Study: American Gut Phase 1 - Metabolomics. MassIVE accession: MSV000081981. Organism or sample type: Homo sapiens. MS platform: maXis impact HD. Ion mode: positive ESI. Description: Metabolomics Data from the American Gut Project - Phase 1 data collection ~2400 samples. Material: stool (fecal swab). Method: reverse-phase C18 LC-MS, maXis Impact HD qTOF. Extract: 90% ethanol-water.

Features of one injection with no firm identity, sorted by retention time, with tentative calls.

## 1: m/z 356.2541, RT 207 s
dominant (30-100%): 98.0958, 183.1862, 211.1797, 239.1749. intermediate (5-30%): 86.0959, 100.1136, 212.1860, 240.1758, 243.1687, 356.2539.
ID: Fragments with one fitting formula: 98.0958 C6H12N+, 86.0959 C5H12N+.

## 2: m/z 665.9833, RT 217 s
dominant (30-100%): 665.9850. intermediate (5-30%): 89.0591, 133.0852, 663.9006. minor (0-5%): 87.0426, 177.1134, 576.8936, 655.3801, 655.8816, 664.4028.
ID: Fragments with one fitting formula: 89.0591 C4H9O2+. Commonly read as 89.0591 (polyethylene glycol unit), though other structures fit.

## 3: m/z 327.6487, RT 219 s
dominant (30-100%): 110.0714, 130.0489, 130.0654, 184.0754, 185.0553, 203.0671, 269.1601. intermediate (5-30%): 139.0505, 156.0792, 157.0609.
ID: Unassigned.

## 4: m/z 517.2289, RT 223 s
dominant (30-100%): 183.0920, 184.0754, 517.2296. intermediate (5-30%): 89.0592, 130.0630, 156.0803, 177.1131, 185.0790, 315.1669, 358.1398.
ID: Fragments with one fitting formula: 156.0803 C11H10N+, 89.0592 C4H9O2+. Commonly read as 89.0592 (polyethylene glycol unit), though other structures fit.

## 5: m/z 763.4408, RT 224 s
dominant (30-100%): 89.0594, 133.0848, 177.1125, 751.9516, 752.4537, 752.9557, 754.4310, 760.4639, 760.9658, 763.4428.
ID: Fragments with one fitting formula: 89.0594 C4H9O2+. Commonly read as 89.0594 (polyethylene glycol unit), though other structures fit.

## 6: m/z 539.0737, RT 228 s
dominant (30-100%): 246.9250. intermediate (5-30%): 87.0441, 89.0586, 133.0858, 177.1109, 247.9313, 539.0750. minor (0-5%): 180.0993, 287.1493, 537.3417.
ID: Fragments with one fitting formula: 133.0858 C6H13O3+, 87.0441 C4H7O2+. Commonly read as 133.0858 (polyethylene glycol unit), though other structures fit.

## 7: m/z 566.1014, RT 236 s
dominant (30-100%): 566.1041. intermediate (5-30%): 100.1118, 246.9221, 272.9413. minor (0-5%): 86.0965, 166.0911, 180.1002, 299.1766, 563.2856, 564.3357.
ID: Fragments with one fitting formula: 100.1118 C6H14N+, 86.0965 C5H12N+. Commonly read as 86.0965 (leucine or isoleucine immonium), though other structures fit.

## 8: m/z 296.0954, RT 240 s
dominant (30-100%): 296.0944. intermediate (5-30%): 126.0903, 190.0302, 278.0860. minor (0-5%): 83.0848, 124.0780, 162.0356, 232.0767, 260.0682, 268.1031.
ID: Fragments with one fitting formula: 83.0848 C6H11+.
